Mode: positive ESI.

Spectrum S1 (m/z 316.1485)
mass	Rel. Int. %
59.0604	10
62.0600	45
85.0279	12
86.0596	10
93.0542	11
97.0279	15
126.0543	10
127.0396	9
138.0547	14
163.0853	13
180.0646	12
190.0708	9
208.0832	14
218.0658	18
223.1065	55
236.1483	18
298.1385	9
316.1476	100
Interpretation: Neutral losses: H2O to 298.1385. Small ions: 163.0853 C9H11N2O+, 138.0547 C7H8NO2+, 97.0279 C5H5O2+, 93.0542 C3H9O3+, 86.0596 C4H8NO+, 85.0279 C4H5O2+, 62.0600 C2H8NO+, 59.0604 C2H7N2+. Formula: undetermined. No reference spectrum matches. Elutes at 39 s.

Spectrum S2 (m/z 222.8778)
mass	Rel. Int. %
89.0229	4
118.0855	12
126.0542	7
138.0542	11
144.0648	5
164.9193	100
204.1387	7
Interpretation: Formula: undetermined. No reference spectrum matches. Elutes at 38 s.

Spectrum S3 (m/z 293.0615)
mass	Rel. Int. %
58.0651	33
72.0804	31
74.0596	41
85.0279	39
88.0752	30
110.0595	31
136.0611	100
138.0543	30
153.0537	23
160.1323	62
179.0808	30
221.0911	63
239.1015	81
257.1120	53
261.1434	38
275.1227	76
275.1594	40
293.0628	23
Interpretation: Best ion formula, uncertain: C9H18KO8+. Another ion of the same compound would help confirm this. Some main peaks are unassigned, so the spectrum may be mixed. Elutes at 40 s.

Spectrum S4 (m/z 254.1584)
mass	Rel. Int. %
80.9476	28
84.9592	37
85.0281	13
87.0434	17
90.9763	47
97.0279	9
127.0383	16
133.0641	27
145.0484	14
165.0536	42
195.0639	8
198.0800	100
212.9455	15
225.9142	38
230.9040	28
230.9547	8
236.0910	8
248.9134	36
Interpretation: Best ion formula, uncertain: C10H24NO6+. Another ion of the same compound would help confirm this. Elutes at 51 s.

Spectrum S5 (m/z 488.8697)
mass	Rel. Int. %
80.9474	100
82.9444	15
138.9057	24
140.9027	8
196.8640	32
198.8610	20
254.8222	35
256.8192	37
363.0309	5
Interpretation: Likely inorganic or metal-containing ion. Estimated probability 0.80. Elutes at 37 s.

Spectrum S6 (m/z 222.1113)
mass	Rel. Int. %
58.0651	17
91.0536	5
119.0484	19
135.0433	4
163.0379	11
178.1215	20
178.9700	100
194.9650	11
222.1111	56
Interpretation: Neutral losses: CO2 to 178.1215, C3H9N to 163.0379. Main product ions: 178.1215 C11H16NO+, 119.0484 C8H7O+. Best ion formula, uncertain: C12H16NO3+. Elutes at 31 s.

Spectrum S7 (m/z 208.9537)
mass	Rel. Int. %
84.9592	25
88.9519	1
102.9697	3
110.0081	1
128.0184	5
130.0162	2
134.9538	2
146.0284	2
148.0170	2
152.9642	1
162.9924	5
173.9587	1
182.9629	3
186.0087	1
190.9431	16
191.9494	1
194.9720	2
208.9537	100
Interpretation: Likely inorganic or metal-containing ion. A better scan would help confirm this. Estimated probability 0.78. Elutes at 35 s.

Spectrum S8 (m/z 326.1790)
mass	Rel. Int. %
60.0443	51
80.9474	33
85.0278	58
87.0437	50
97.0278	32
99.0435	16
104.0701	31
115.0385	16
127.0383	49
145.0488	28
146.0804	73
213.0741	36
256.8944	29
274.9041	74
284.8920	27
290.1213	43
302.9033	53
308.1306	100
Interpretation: Best ion formula, uncertain: C13H28NO8+. This spectrum alone may not be enough to confirm it. Estimated probability 0.68. Elutes at 46 s.

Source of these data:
Source given for the study: environmental samples
Sample: material: algae extract 15% in marine DOM; method: laboratory 30; extract: PPL solid-phase extraction
Data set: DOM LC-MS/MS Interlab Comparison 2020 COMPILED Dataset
